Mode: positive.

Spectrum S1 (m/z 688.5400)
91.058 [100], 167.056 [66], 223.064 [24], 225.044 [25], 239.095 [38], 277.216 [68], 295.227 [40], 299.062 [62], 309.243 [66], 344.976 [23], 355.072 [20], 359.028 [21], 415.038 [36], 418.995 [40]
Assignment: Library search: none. No confident formula. Retention time: 697 s.

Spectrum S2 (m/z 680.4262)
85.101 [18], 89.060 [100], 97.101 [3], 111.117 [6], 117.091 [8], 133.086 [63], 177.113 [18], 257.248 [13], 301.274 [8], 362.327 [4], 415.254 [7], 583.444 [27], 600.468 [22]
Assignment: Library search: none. No confident formula. By mass alone: 133.086 C6H13O3+, 117.091 C6H13O2+, 111.117 C8H15+, 89.060 C4H9O2+, 85.101 C6H13+. Retention time: 721 s.

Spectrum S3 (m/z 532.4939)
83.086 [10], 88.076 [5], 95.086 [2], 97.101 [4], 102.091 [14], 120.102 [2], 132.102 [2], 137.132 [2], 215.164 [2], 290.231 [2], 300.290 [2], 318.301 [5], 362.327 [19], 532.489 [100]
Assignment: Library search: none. No confident formula. By mass alone: 137.132 C10H17+, 132.102 C6H14NO2+, 120.102 C5H14NO2+, 102.091 C5H12NO+, 97.101 C7H13+, 95.086 C7H11+, 88.076 C4H10NO+, 83.086 C6H11+. Retention time: 746 s.

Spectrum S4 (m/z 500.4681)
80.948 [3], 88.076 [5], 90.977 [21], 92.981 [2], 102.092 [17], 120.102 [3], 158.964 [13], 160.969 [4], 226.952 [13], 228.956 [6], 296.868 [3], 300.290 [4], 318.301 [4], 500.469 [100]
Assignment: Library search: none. No confident formula. By mass alone: 120.102 C5H14NO2+, 102.092 C5H12NO+, 88.076 C4H10NO+. Retention time: 785 s.

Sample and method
Source given for the study: environmental samples
MS platform: Q Exactive
This injection: extract: solid-phase extraction (PPL); setting: coral reef, Moorea; material: reef seawater dissolved organic matter (PPL extract)
Study: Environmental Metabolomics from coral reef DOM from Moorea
